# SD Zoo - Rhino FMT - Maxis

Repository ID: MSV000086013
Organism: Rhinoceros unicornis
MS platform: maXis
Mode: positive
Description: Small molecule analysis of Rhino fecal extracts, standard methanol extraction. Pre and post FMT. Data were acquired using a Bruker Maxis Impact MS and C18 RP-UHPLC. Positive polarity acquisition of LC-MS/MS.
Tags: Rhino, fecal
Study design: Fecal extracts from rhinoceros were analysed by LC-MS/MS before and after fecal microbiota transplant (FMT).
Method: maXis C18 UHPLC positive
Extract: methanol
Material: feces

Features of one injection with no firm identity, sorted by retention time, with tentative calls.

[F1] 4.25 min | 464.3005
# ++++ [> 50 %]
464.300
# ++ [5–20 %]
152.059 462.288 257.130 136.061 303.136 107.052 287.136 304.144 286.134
No confident formula. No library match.

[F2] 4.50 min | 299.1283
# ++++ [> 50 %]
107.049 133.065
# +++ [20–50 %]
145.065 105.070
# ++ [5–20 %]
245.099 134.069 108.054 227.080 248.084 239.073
Candidate ion formulas, none certain: C18H19O4+ 0.88. The first would be C18H18O4 as [M+H]+. Assuming C18H19O4+: peaks explained: 145.065 C10H9O+, 133.065 C9H9O+, 107.049 C7H7O+, 105.070 C8H9+. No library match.

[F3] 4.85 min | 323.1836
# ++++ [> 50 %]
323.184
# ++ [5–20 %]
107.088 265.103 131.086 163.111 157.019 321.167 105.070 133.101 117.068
The ion is C16H28NaO5+. Another ion of the same compound would help confirm this.

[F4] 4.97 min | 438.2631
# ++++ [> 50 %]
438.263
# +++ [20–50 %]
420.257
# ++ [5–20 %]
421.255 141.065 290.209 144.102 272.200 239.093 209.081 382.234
Low-mass fragments fit 144.102 C7H14NO2+. No confident formula. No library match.

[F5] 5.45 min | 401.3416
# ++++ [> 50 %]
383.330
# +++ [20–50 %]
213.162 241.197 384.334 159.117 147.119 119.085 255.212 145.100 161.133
The ion is C27H45O2+.

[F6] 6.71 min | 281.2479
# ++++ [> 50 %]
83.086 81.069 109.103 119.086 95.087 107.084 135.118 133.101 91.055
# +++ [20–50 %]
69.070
The ion is C18H33O2+.

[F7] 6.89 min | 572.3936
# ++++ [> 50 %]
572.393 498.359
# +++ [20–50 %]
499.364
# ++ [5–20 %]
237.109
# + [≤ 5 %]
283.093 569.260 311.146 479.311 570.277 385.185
Best ion formula, uncertain: C32H55NNaO6+.
Peaks:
572.393 = C32H55NNaO6+ (precursor)
498.359 = C31H48NO4+ loss of CH7NaO2
311.146 = C14H24NaO6+

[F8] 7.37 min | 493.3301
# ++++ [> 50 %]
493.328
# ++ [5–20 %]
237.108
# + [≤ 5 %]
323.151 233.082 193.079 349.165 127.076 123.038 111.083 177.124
Best ion formula, uncertain: C30H46NaO4+. Another ion of the same compound would help confirm this.

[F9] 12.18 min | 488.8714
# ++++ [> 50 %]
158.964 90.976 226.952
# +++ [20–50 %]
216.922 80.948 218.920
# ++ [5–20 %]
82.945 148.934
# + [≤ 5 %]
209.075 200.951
Reads as inorganic or metal-containing ion.
